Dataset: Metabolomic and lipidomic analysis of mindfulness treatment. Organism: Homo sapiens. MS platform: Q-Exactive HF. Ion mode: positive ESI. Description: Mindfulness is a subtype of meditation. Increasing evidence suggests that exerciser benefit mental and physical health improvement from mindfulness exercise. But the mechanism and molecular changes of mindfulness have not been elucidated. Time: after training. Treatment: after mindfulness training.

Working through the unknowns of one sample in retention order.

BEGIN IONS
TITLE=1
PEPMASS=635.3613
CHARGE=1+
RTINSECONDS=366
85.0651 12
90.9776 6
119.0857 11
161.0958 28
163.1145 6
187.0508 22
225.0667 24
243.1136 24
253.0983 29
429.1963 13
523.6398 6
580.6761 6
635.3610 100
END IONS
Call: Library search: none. No confident formula. Fragments with one fitting formula: 119.0857 C9H11+, 85.0651 C5H9O+.

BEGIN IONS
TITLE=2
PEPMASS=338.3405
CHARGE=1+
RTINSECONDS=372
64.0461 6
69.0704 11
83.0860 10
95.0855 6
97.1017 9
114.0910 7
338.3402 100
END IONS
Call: Ion C22H44NO+, likely [M+H]+ of C22H43NO; structure open. (p = 0.96).
Peak assignments: 338.3402 precursor; 114.0910 C6H12NO+; 97.1017 C7H13+; 95.0855 C7H11+; 83.0860 C6H11+; 69.0704 C5H9+

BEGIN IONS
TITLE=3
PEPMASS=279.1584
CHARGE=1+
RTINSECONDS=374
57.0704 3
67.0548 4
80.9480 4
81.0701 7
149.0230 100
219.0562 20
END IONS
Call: Ion C16H23O4+, likely [M+H]+ of C16H22O4; structure open. Class: Benzene and substituted derivatives. (p = 0.98).
Possible structures for C16H22O4 [M+H]+ (probability): Dibutyl phthalate, CCCCOC(=O)c1ccccc1C(=O)OCCCC: 0.30; Diisobutyl phthalate, CC(C)COC(=O)c1ccccc1C(=O)OCC(C)C: 0.06; none of these: 0.64
Peak assignments: 149.0230 C8H5O3+; 81.0701 C6H9+

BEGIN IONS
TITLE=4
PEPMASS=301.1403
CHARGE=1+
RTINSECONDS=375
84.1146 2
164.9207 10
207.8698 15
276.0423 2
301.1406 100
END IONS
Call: The ion is C16H22NaO4+. A better scan would help confirm this.

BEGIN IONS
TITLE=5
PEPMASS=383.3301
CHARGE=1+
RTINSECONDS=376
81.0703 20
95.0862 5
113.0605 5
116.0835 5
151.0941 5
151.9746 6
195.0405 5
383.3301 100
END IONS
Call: Best ion formula, uncertain: C27H43O+.

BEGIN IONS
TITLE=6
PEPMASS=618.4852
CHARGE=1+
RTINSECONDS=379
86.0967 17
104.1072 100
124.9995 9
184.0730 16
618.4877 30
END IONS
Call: The ion is C34H69NO6P+. Class: Glycerophospholipids. (p = 0.91).
Peak assignments: 618.4877 precursor; 184.0730 C5H15NO4P+; 124.9995 C2H6O4P+; 104.1072 C5H14NO+; 86.0967 C5H12N+

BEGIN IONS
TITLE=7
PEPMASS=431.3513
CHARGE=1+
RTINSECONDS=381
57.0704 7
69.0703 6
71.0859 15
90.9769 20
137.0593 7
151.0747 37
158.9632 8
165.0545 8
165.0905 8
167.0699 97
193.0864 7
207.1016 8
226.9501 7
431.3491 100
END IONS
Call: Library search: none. No confident formula. Fragments with one fitting formula: 71.0859 C5H11+, 69.0703 C5H9+, 57.0704 C4H9+.

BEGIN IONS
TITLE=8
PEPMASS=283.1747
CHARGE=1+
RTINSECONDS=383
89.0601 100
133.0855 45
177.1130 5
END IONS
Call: [M+H]+ of C12H26O7; probably Hexaethylene glycol, OCCOCCOCCOCCOCCOCCO or a near isomer. (p = 0.81).
Possible structures for C12H26O7 [M+H]+ (probability): Hexaethylene glycol, OCCOCCOCCOCCOCCOCCO: 0.47; none of these: 0.53
Peak assignments: 177.1130 C8H17O4+; 133.0855 C6H13O3+; 89.0601 C4H9O2+

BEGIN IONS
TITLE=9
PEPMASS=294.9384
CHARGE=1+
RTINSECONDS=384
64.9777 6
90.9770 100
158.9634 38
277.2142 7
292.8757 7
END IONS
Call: Likely inorganic or metal-containing ion. (p = 0.65)

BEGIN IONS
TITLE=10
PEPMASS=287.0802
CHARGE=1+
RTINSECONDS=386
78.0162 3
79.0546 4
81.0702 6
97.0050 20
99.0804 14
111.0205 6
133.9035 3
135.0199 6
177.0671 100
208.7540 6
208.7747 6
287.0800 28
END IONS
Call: Tentatively CCC1(COP(C)(=O)OC)COP(C)(=O)OC1 or a related isomer (C9H20O6P2, [M+H]+). Class: Organooxygen compounds. (p = 0.53).
Possible structures for C9H20O6P2 [M+H]+ (probability): CCC1(COP(C)(=O)OC)COP(C)(=O)OC1: 0.48; none of these: 0.52
Peak assignments: 287.0800 precursor; 177.0671 C7H14O3P+; 135.0199 C4H8O3P+; 111.0205 C2H8O3P+; 99.0804 C6H11O+; 97.0050 CH6O3P+; 81.0702 C6H9+

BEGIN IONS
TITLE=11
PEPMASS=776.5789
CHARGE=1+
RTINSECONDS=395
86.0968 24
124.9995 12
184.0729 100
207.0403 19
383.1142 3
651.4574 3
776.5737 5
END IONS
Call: Ion C42H83NO9P+, likely [M+H]+ of C42H82NO9P; structure open. Class: Glycerophospholipids. (p = 0.84).
Peak assignments: 776.5737 precursor; 184.0729 C5H15NO4P+; 124.9995 C2H6O4P+; 86.0968 C5H12N+

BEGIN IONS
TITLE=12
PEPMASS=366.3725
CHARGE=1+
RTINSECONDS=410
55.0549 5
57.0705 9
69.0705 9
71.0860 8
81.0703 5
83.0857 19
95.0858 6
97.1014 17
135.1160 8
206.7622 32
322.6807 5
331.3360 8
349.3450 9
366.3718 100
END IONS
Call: Best ion formula, uncertain: C24H48NO+. (p = 0.56).
Peak assignments: 366.3718 precursor; 331.3360 C24H43+ (loss of H2O + NH3); 135.1160 C10H15+; 97.1014 C7H13+; 95.0858 C7H11+; 83.0857 C6H11+; 81.0703 C6H9+; 71.0860 C5H11+; 69.0705 C5H9+; 57.0705 C4H9+; 55.0549 C4H7+

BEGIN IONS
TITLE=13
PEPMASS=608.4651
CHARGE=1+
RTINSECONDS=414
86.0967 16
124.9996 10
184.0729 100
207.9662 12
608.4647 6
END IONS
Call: Ion C32H67NO7P+, likely [M+H]+ of C32H66NO7P; structure open. Class: Glycerophospholipids. (p = 0.93).
Peak assignments: 608.4647 precursor; 184.0729 C5H15NO4P+; 124.9996 C2H6O4P+; 86.0967 C5H12N+

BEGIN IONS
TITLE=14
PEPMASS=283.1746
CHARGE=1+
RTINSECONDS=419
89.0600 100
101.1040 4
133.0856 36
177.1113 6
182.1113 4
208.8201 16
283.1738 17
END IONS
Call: [M+H]+ of C12H26O7; probably Hexaethylene glycol, OCCOCCOCCOCCOCCOCCO or a near isomer. Class: Organooxygen compounds. (p = 0.80).
Possible structures for C12H26O7 [M+H]+ (probability): Hexaethylene glycol, OCCOCCOCCOCCOCCOCCO: 0.46; none of these: 0.54
Peak assignments: 283.1738 precursor; 177.1113 C8H17O4+; 133.0856 C6H13O3+; 89.0600 C4H9O2+

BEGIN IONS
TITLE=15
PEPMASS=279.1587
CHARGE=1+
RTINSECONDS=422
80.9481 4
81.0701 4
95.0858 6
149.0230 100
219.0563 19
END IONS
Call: Tentatively Dibutyl phthalate, CCCCOC(=O)c1ccccc1C(=O)OCCCC or a related isomer (C16H22O4, [M+H]+). Class: Benzene and substituted derivatives. A better scan would help confirm this. (p = 0.63).
Possible structures for C16H22O4 [M+H]+ (probability): Dibutyl phthalate, CCCCOC(=O)c1ccccc1C(=O)OCCCC: 0.63; Diisobutyl phthalate, CC(C)COC(=O)c1ccccc1C(=O)OCC(C)C: 0.07; none of these: 0.30
Peak assignments: 149.0230 C8H5O3+; 95.0858 C7H11+

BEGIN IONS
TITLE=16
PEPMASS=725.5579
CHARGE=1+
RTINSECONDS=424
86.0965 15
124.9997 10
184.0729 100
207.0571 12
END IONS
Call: Likely the lipid SM 36:4;O2 (C41H77N2O6P, [M+H]+). (p = 0.89).
Peak assignments: 184.0729 C5H15NO4P+; 124.9997 C2H6O4P+; 86.0965 C5H12N+

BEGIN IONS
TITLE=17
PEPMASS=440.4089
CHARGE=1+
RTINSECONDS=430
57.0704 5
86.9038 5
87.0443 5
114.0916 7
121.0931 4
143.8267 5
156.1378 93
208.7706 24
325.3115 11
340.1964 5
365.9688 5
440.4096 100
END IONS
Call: Ion C27H54NO3+, likely [M+H]+ of C27H53NO3; structure open. Class: Fatty Acyls. (p = 0.89).
Peak assignments: 440.4096 precursor; 325.3115 C21H41O2+; 156.1378 C9H18NO+; 114.0916 C6H12NO+; 87.0443 C4H7O2+; 57.0704 C4H9+

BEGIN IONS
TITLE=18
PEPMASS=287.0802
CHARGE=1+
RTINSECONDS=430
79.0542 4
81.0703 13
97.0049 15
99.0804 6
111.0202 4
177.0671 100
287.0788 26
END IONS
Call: Tentatively CCC1(COP(C)(=O)OC)COP(C)(=O)OC1 or a related isomer (C9H20O6P2, [M+H]+). Class: Organooxygen compounds. (p = 0.53).
Possible structures for C9H20O6P2 [M+H]+ (probability): CCC1(COP(C)(=O)OC)COP(C)(=O)OC1: 0.48; none of these: 0.52
Peak assignments: 287.0788 precursor; 177.0671 C7H14O3P+; 111.0202 C2H8O3P+; 99.0804 C6H11O+; 97.0049 CH6O3P+; 81.0703 C6H9+; 79.0542 C6H7+

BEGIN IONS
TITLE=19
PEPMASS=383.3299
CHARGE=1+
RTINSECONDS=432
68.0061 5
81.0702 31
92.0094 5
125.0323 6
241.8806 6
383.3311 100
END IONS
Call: Ion C27H43O+, likely [M+H]+ of C27H42O; structure open. Class: Steroids and steroid derivatives. (p = 0.71).
Possible structures for C27H42O [M+H]+ (probability): 3,5-cholestadien-7-one, CC(C)CCCC(C)C1CCC2C3C(=O)C=C4C=CCCC4(C)C3CCC12C: 0.40; CC(C)CCCC(C)C1CCC2C3CC(=O)C4=CC=CCC4(C)C3CCC12C: 0.03; none of these: 0.57
Peak assignments: 383.3311 precursor; 81.0702 C6H9+

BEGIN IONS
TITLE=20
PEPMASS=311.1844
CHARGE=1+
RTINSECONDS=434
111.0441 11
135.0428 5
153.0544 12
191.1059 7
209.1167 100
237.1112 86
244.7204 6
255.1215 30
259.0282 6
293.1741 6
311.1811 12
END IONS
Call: Ion C17H27O5+, likely [M+H]+ of C17H26O5; structure open. (p = 0.83).
Peak assignments: 293.1741 C17H25O4+ (loss of H2O); 209.1167 C12H17O3+; 191.1059 C12H15O2+; 153.0544 C8H9O3+; 111.0441 C6H7O2+

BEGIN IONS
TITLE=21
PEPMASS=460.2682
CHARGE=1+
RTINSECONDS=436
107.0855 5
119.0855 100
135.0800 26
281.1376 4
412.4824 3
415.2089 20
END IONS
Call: Best ion formula, uncertain: C26H38NO6+. A better scan would help confirm this. (p = 0.79).
Peak assignments: 135.0800 C9H11O+; 119.0855 C9H11+; 107.0855 C8H11+

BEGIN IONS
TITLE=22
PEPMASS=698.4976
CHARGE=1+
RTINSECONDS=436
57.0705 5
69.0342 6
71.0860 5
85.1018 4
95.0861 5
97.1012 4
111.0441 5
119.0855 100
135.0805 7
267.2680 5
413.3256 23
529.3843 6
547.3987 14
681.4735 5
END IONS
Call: Best ion formula, uncertain: C42H68NO7+. (p = 0.64).
Possible structures for C42H64O7 [M+NH4]+ (probability): CCCCCCCCCCCCCCCCCC(=O)OCC(O)C1OC(c2ccc(C)c(C)c2)OC2COC(c3ccc(C)c(C)c3)OC21: 0.33; none of these: 0.67
Peak assignments: 681.4735 C42H65O7+ (loss of NH3); 547.3987 C33H55O6+; 413.3256 C24H45O5+; 267.2680 C18H35O+; 135.0805 C9H11O+; 119.0855 C9H11+; 111.0441 C6H7O2+; 97.1012 C7H13+; 95.0861 C7H11+; 85.1018 C6H13+; 71.0860 C5H11+; 69.0342 C4H5O+; 57.0705 C4H9+

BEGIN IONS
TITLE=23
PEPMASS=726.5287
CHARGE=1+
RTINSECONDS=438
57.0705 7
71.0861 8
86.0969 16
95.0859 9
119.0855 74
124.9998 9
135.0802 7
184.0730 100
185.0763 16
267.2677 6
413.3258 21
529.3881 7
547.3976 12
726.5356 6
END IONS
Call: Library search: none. No confident formula. Fragments with one fitting formula: 119.0855 C9H11+, 95.0859 C7H11+, 86.0969 C5H12N+, 71.0861 C5H11+, 57.0705 C4H9+.

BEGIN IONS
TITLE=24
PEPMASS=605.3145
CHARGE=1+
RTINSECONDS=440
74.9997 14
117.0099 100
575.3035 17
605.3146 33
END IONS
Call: Best ion formula, uncertain: C33H51O6P2+. A better scan would help confirm this. (p = 0.72).
Possible structures for C33H50O6P2 [M+H]+ (probability): Bis (2,4-di-tert-butylphenyl) pentaerythritol diphosphite, CC(C)(C)c1ccc(OP2OCC3(CO2)COP(Oc2ccc(C(C)(C)C)cc2C(C)(C)C)OC3)c(C(C)(C)C)c1: 0.29; CC(C)(C)c1cccc(C(C)(C)C)c1OP1OCC2(CO1)COP(Oc1c(C(C)(C)C)cccc1C(C)(C)C)OC2: 0.03; none of these: 0.68
Peak assignments: 605.3146 precursor; 575.3035 C32H49O5P2+ (loss of CH2O)

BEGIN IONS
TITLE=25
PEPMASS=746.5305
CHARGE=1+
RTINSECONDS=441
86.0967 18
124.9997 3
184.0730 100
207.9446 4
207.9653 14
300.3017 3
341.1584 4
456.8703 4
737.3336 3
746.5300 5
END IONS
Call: A weak lead: PC 32:2;O, C40H76NO9P, [M+H]+. (p = 0.66).
Peak assignments: 746.5300 precursor; 207.9653 C4H3NO7P+; 184.0730 C5H15NO4P+; 86.0967 C5H12N+

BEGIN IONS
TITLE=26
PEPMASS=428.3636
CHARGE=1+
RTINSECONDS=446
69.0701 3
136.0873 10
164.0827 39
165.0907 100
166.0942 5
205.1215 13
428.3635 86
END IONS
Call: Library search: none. Ranked ion formulas (unconfirmed): C25H51NO2P+ (57% of fragment height). Fragments with one fitting formula: 136.0873 C7H10N3+.

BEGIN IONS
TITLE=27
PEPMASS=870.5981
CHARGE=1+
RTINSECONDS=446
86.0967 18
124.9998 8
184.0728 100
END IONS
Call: Best ion formula, uncertain: C51H85NO8P+. Class: Glycerophospholipids. (p = 0.89).
Peak assignments: 184.0728 C5H15NO4P+; 124.9998 C2H6O4P+; 86.0967 C5H12N+

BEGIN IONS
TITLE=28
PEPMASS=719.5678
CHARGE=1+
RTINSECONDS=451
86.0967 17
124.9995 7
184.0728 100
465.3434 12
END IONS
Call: Ion C39H80N2O7P+, likely [M+H]+ of C39H79N2O7P; structure open. (p = 0.85).
Peak assignments: 184.0728 C5H15NO4P+; 124.9995 C2H6O4P+; 86.0967 C5H12N+

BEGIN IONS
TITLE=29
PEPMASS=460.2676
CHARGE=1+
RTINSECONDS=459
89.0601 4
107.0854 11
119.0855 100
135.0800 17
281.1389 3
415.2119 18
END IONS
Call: Best ion formula, uncertain: C26H38NO6+. A better scan would help confirm this. (p = 0.79).
Peak assignments: 415.2119 C24H31O6+ (loss of C2H7N); 135.0800 C9H11O+; 119.0855 C9H11+; 107.0854 C8H11+
